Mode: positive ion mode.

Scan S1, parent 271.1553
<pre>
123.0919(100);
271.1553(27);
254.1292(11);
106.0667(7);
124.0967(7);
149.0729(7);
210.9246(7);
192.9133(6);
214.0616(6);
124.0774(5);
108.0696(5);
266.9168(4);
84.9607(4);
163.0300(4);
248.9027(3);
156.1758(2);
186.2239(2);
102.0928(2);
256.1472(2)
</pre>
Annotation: Tentative composition C15H19N4O+. Elutes at 134 s.
Annotated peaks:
m/z 271.1553 C15H19N4O+ (precursor)
m/z 254.1292 C15H16N3O+
m/z 149.0729 C8H9N2O+
m/z 124.0774 C7H10NO+
m/z 123.0919 C7H11N2+
m/z 106.0667 C7H8N+
Chance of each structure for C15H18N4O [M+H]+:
1,3-bis(5-amino-2-methylphenyl)urea, Cc1ccc(N)cc1NC(=O)Nc1cc(N)ccc1C, p=23%
1,3-bis(3-amino-4-methylphenyl)urea, Cc1ccc(NC(=O)Nc2ccc(C)c(N)c2)cc1N, p=7%
none of these, p=70%

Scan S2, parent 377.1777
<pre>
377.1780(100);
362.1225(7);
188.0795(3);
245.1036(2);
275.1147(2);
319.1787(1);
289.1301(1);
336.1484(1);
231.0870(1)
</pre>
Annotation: The ion is C15H30NaO9+. Another ion of the same compound would help confirm this. Elutes at 137 s.

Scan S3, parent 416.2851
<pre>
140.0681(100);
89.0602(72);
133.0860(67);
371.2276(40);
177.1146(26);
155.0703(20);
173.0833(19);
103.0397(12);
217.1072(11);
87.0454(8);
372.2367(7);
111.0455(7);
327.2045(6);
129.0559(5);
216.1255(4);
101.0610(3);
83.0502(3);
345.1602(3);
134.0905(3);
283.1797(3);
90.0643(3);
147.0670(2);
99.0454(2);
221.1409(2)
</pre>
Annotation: Tentative composition C18H42NO9+. Class: Organooxygen compounds. A better scan would help confirm this. Elutes at 124 s.
Annotated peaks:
m/z 371.2276 C16H35O9+
m/z 327.2045 C14H31O8+
m/z 217.1072 C10H17O5+
m/z 129.0559 C6H9O3+
m/z 111.0455 C6H7O2+
m/z 103.0397 C4H7O3+
m/z 89.0602 C4H9O2+
m/z 87.0454 C4H7O2+

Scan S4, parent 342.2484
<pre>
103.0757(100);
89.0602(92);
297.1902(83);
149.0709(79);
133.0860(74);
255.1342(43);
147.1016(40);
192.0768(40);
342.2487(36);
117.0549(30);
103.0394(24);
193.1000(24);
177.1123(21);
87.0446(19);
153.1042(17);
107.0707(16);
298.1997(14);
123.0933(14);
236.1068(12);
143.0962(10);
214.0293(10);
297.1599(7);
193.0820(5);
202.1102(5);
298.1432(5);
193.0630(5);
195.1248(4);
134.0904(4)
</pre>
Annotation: Ion C15H36NO7+, likely [M+NH4]+ of C15H32O7; structure open. A better scan would help confirm this. Elutes at 128 s.
Annotated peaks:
m/z 342.2487 C15H36NO7+ (precursor)
m/z 297.1902 C13H29O7+
m/z 195.1248 C8H19O5+
m/z 177.1123 C8H17O4+
m/z 147.1016 C7H15O3+
m/z 117.0549 C5H9O3+
m/z 107.0707 C4H11O3+
m/z 103.0757 C5H11O2+
m/z 103.0394 C4H7O3+
m/z 89.0602 C4H9O2+
m/z 87.0446 C4H7O2+

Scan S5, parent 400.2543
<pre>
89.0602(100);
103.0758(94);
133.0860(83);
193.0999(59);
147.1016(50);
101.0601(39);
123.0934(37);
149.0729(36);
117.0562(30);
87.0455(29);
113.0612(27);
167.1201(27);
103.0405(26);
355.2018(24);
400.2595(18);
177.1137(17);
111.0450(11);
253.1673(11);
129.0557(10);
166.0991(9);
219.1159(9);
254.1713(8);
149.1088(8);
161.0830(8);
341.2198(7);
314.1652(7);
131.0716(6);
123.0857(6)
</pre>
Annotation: Ion C17H38NO9+, likely [M+NH4]+ of C17H34O9; structure open. A better scan would help confirm this. Elutes at 139 s.
Annotated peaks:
m/z 400.2595 C17H38NO9+ (precursor)
m/z 341.2198 C15H33O8+
m/z 253.1673 C11H25O6+
m/z 193.0999 C15H13+
m/z 177.1137 C8H17O4+
m/z 161.0830 C7H13O4+
m/z 147.1016 C7H15O3+
m/z 131.0716 C6H11O3+
m/z 129.0557 C6H9O3+
m/z 117.0562 C5H9O3+
m/z 113.0612 C6H9O2+
m/z 111.0450 C6H7O2+
m/z 103.0758 C5H11O2+
m/z 103.0405 C4H7O3+
m/z 101.0601 C5H9O2+
m/z 89.0602 C4H9O2+
m/z 87.0455 C4H7O2+

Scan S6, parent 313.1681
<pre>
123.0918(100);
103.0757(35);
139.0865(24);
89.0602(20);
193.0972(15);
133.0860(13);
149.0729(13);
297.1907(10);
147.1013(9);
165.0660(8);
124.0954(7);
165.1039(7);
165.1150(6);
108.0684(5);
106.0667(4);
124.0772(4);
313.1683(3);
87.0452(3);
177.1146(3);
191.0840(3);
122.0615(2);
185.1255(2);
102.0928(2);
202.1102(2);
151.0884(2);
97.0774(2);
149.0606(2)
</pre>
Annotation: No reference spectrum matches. Candidate ion formulas, none certain: C15H26N2O3P+ (score 0.11, explains 91%). By mass alone: 89.0602 C4H9O2+. Elutes at 139 s.

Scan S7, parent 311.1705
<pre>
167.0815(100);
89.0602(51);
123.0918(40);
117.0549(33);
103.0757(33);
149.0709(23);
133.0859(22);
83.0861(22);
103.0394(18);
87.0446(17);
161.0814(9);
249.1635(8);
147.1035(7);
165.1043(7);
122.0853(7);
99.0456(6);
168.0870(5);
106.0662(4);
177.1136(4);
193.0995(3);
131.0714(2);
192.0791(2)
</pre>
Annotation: Tentative composition C13H27O8+. Elutes at 125 s.
Annotated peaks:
m/z 161.0814 C7H13O4+
m/z 147.1035 C7H15O3+
m/z 117.0549 C5H9O3+
m/z 103.0757 C5H11O2+
m/z 103.0394 C4H7O3+
m/z 99.0456 C5H7O2+
m/z 89.0602 C4H9O2+
m/z 87.0446 C4H7O2+
m/z 83.0861 C6H11+

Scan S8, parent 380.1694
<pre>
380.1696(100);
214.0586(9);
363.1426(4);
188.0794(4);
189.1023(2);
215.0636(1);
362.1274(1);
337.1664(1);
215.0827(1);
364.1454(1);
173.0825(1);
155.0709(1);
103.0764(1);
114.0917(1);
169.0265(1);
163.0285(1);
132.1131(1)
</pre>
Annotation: Ion C18H23N5NaO3+, likely [M+Na]+ of C18H23N5O3; structure open. Another ion of the same compound would help confirm this. Elutes at 133 s.
Annotated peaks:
m/z 380.1696 C18H23N5NaO3+ (precursor)
m/z 363.1426 C18H20N4NaO3+
m/z 337.1664 C17H22N4NaO2+
m/z 214.0586 C9H9N3NaO2+
m/z 169.0265 C9H6NaO2+
m/z 132.1131 C5H14N3O+
m/z 114.0917 C6H12NO+
m/z 103.0764 C5H11O2+

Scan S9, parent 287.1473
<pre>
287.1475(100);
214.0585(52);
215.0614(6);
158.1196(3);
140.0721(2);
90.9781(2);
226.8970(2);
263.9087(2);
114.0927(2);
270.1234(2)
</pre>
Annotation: Tentative composition C13H20N4NaO2+. Another ion of the same compound would help confirm this. Elutes at 135 s.
Annotated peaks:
m/z 287.1475 C13H20N4NaO2+ (precursor)
m/z 214.0585 C9H9N3NaO2+
m/z 158.1196 C8H16NO2+

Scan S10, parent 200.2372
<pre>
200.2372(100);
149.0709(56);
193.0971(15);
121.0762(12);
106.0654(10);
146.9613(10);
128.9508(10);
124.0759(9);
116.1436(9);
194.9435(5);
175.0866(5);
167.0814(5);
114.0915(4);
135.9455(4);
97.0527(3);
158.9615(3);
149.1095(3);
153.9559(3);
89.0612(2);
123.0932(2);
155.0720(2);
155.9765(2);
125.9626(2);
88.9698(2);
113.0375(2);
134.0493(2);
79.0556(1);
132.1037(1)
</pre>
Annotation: Tentative composition C13H30N+. A better scan would help confirm this. Elutes at 134 s.

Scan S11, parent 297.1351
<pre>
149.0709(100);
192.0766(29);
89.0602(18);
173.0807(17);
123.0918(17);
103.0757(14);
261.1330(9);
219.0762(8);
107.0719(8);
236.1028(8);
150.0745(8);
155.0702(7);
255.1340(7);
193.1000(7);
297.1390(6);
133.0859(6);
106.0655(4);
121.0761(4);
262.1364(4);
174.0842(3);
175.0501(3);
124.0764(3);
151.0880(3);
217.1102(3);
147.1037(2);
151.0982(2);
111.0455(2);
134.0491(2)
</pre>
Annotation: Tentative composition C16H17N4O2+. Another ion of the same compound would help confirm this. Elutes at 131 s.
Annotated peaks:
m/z 297.1390 C16H17N4O2+ (precursor)
m/z 192.0766 C9H10N3O2+
m/z 149.0709 C8H9N2O+
m/z 123.0918 C7H11N2+
m/z 103.0757 C5H11O2+

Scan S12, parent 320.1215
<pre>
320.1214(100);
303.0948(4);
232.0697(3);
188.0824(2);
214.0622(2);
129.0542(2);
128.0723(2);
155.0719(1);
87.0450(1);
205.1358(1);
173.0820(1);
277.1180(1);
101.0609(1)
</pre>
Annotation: Tentative composition C13H19N3NaO5+. Elutes at 131 s.
Annotated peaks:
m/z 320.1214 C13H19N3NaO5+ (precursor)
m/z 303.0948 C13H16N2NaO5+
m/z 277.1180 C12H18N2NaO4+
m/z 214.0622 C11H8N3O2+
m/z 205.1358 C12H17N2O+
m/z 188.0824 C10H10N3O+
m/z 128.0723 C6H10NO2+
m/z 101.0609 C5H9O2+
m/z 87.0450 C4H7O2+

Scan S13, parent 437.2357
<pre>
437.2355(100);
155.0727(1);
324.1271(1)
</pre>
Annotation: The ion is C18H38NaO10+. Another ion of the same compound would help confirm this. Elutes at 134 s.

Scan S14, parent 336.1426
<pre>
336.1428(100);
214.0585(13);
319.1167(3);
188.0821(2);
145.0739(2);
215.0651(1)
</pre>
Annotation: Ion C16H19N5NaO2+, likely [M+Na]+ of C16H19N5O2; structure open. Elutes at 127 s.
Annotated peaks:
m/z 336.1428 C16H19N5NaO2+ (precursor)
m/z 319.1167 C16H16N4NaO2+
m/z 214.0585 C9H9N3NaO2+

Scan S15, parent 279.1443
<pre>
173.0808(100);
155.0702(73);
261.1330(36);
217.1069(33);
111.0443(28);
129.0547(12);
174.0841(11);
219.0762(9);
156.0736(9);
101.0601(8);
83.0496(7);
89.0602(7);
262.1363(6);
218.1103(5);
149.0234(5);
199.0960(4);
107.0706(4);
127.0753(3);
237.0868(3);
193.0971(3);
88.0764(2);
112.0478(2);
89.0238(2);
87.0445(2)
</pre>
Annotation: [M+H]+ of C12H22O7; a weak lead is O=C(CCCCC(=O)OCCOCCO)OCCO or something close to it. Class: Fatty Acyls. Elutes at 127 s.
Annotated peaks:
m/z 261.1330 C12H21O6+
m/z 217.1069 C10H17O5+
m/z 199.0960 C10H15O4+
m/z 149.0234 C8H5O3+
m/z 129.0547 C6H9O3+
m/z 111.0443 C6H7O2+
m/z 101.0601 C5H9O2+
m/z 89.0602 C4H9O2+
m/z 83.0496 C5H7O+
Chance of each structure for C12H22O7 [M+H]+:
O=C(CCCCC(=O)OCCOCCO)OCCO, p=27%
6-[2-[2-(2-hydroxyethoxy)ethoxy]ethoxy]-6-oxohexanoic acid, O=C(O)CCCCC(=O)OCCOCCOCCO, p=3%
none of these, p=70%

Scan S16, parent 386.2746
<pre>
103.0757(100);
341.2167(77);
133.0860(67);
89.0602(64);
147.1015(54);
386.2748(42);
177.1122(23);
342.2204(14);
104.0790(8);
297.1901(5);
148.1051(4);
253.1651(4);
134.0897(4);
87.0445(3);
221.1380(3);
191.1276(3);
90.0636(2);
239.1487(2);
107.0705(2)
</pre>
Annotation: Tentative composition C17H40NO8+. Elutes at 135 s.
Annotated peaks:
m/z 386.2748 C17H40NO8+ (precursor)
m/z 341.2167 C15H33O8+
m/z 297.1901 C13H29O7+
m/z 253.1651 C11H25O6+
m/z 177.1122 C8H17O4+
m/z 147.1015 C7H15O3+
m/z 103.0757 C5H11O2+
m/z 89.0602 C4H9O2+

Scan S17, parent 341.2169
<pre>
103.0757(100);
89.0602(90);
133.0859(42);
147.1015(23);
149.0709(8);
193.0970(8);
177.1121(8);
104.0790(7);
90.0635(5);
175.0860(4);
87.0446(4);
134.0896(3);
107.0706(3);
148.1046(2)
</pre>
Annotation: [M+H]+ of C15H32O8; a weak lead is COCCOCCOCCOCCOCCOCCOCCO or something close to it. Class: Organooxygen compounds. Elutes at 133 s.
Annotated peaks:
m/z 177.1121 C8H17O4+
m/z 147.1015 C7H15O3+
m/z 103.0757 C5H11O2+
m/z 89.0602 C4H9O2+
m/z 87.0446 C4H7O2+
Chance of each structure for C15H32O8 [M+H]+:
COCCOCCOCCOCCOCCOCCOCCO, p=41%
none of these, p=59%

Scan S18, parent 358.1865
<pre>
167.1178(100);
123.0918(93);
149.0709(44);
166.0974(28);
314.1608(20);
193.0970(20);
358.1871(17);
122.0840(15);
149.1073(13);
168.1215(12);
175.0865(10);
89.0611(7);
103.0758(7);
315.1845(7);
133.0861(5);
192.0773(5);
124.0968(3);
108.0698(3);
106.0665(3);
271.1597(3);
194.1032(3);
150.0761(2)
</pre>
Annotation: Ion C18H24N5O3+, likely [M+H]+ of C18H23N5O3; structure open. Elutes at 128 s.
Annotated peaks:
m/z 358.1871 C18H24N5O3+ (precursor)
m/z 315.1845 C17H23N4O2+
m/z 314.1608 C16H20N5O2+
m/z 193.0970 C10H13N2O2+
m/z 192.0773 C9H10N3O2+
m/z 175.0865 C10H11N2O+
m/z 167.1178 C9H15N2O+
m/z 166.0974 C8H12N3O+
m/z 149.1073 C9H13N2+
m/z 149.0709 C8H9N2O+
m/z 123.0918 C7H11N2+
m/z 103.0758 C5H11O2+

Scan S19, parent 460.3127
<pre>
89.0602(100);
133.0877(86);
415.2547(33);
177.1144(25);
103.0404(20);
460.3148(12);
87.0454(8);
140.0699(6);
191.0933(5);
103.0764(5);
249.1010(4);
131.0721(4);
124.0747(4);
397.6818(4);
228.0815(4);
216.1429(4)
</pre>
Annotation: [M+NH4]+ of C20H42O10; best candidate, uncertain: PEG-10EO, CCOCCOCCOCCOCCOCCOCCOCCOCCOCCO. Class: Organooxygen compounds. Elutes at 135 s.
Annotated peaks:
m/z 460.3148 C20H46NO10+ (precursor)
m/z 415.2547 C18H39O10+
m/z 191.0933 C8H15O5+
m/z 177.1144 C8H17O4+
m/z 131.0721 C6H11O3+
m/z 103.0764 C5H11O2+
m/z 103.0404 C4H7O3+
m/z 89.0602 C4H9O2+
m/z 87.0454 C4H7O2+
Chance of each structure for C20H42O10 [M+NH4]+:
PEG-10EO, CCOCCOCCOCCOCCOCCOCCOCCOCCOCCO, p=53%
none of these, p=47%

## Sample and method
Organism: Homo sapiens
Mass spectrometer: Q Exactive
Study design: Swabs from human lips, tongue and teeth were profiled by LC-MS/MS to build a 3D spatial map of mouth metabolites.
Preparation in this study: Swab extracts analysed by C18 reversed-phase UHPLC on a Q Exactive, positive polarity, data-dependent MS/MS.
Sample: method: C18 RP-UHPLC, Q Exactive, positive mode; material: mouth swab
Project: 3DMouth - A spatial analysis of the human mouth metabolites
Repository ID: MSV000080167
